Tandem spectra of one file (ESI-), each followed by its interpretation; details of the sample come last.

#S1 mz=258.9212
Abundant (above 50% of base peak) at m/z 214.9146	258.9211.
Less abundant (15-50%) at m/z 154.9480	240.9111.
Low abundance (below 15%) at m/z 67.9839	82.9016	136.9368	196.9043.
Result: Likely inorganic or metal-containing ion. Eluted at 7.9 min. CE 77.

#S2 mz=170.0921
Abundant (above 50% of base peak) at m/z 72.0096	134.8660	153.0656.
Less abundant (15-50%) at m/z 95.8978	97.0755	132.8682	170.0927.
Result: Neutral losses: NH3 to 153.0656. Formula: undetermined. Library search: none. Eluted at 7.9 min. CE 77.

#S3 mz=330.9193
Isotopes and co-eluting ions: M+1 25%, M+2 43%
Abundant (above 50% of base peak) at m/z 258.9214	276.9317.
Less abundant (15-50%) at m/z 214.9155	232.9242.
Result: Likely inorganic or metal-containing ion. Eluted at 7.9 min. CE 77.

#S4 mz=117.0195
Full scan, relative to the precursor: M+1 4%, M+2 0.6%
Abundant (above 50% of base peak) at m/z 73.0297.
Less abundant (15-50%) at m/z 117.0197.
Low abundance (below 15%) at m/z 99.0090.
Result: [M-H]- of C4H6O4; a weak lead is Succinic acid, O=C(O)CCC(=O)O or something close to it. Eluted at 7.9 min. CE 77.
Fragment ions: 117.0197 precursor | 99.0090 C4H3O3- (loss of H2O) | 73.0297 C3H5O2- (loss of CO2)
Structure candidates for C4H6O4 [M-H]-, most likely first: Succinic acid, O=C(O)CCC(=O)O, p=0.47 | not listed, p=0.53

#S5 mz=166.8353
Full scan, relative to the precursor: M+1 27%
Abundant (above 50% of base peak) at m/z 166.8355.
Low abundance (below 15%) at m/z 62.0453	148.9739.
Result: Likely inorganic or metal-containing ion. A better scan would help confirm this. Eluted at 7.9 min. CE 77.

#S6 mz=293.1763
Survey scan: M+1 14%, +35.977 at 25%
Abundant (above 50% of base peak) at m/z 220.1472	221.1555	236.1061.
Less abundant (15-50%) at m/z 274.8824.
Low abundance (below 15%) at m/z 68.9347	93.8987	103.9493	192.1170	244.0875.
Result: Tentative formulas, best first: C17H25O4-, score 0.86. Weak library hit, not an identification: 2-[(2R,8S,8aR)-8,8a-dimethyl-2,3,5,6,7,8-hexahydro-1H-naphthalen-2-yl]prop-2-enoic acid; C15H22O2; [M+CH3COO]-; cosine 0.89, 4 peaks. Eluted at 7.9 min. CE 77.

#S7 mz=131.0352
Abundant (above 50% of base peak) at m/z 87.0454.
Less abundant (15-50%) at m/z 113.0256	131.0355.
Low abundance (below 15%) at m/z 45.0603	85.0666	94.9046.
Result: Ion C5H7O4-, likely [M-H]- of C5H8O4; structure open. A better scan would help confirm this. The spectrum may be mixed. Eluted at 7.9 min. CE 77.
Fragment ions: 131.0355 precursor | 87.0454 C4H7O2- (loss of CO2)
Structure candidates for C5H8O4 [M-H]-, most likely first: 2-hydroxy-2-methyl-3-oxobutanoic acid, CC(=O)C(C)(O)C(=O)O, p=0.30 | Methylsuccinic acid, CC(CC(=O)O)C(=O)O, p=0.07 | not listed, p=0.63

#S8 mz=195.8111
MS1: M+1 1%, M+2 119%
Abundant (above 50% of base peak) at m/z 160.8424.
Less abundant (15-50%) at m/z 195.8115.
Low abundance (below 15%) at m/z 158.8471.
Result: Likely inorganic or metal-containing ion. Eluted at 7.9 min. CE 77.

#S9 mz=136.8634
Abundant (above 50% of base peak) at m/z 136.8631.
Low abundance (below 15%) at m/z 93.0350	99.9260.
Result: Likely inorganic or metal-containing ion. A better scan would help confirm this. Eluted at 7.9 min. CE 77.

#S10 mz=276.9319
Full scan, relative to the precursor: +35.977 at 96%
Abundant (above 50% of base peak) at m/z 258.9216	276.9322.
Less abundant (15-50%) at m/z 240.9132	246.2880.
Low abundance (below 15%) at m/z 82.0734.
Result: Likely inorganic or metal-containing ion. Eluted at 7.9 min. CE 77.

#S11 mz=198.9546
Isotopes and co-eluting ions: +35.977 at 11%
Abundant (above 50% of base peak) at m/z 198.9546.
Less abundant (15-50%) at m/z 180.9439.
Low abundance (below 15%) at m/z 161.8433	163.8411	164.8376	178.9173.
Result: Likely inorganic or metal-containing ion. Eluted at 7.9 min. CE 77.

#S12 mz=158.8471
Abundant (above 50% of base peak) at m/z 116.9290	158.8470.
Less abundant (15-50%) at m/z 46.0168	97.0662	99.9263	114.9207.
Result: Likely inorganic or metal-containing ion. Eluted at 7.9 min. CE 77.

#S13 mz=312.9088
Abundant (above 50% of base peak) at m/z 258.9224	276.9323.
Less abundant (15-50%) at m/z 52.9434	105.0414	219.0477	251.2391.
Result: Likely inorganic or metal-containing ion. Eluted at 7.9 min. CE 77.

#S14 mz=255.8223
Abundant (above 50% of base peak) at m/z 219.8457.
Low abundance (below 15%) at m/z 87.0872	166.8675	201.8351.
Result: Likely inorganic or metal-containing ion. Eluted at 7.9 min. CE 77.

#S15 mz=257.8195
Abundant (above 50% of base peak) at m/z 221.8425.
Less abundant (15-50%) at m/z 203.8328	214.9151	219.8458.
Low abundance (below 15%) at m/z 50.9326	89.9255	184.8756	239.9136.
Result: Likely inorganic or metal-containing ion. Eluted at 7.9 min. CE 77.

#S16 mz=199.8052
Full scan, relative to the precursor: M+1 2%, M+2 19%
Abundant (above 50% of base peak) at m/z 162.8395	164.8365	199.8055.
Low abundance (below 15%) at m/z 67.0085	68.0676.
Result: Likely inorganic or metal-containing ion. Eluted at 7.9 min. CE 77.

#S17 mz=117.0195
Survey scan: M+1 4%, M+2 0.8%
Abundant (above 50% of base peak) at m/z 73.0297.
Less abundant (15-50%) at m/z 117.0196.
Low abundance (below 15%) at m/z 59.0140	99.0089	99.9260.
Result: Likely Succinic acid, O=C(O)CCC(=O)O (C4H6O4, [M-H]-). Eluted at 8.0 min. CE 77.
Fragment ions: 117.0196 precursor | 99.0089 C4H3O3- (loss of H2O) | 73.0297 C3H5O2- (loss of CO2)
Structure candidates for C4H6O4 [M-H]-, most likely first: Succinic acid, O=C(O)CCC(=O)O, p=0.78 | not listed, p=0.22

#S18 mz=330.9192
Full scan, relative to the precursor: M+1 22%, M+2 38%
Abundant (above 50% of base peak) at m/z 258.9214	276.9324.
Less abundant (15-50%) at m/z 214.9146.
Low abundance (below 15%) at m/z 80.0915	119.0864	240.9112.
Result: Likely inorganic or metal-containing ion. Eluted at 8.0 min. CE 77.

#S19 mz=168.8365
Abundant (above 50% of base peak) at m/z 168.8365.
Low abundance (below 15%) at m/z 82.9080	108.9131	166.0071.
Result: Likely inorganic or metal-containing ion. A better scan would help confirm this. Eluted at 8.0 min. CE 77.

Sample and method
MS platform: Thermo Orbitrap Exploris 240
Preparation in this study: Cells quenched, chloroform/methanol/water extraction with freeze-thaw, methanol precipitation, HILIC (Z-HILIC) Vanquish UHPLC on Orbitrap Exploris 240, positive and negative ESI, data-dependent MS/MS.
Run type: pooled QC
Run details: material: Bacterial cells
Dataset: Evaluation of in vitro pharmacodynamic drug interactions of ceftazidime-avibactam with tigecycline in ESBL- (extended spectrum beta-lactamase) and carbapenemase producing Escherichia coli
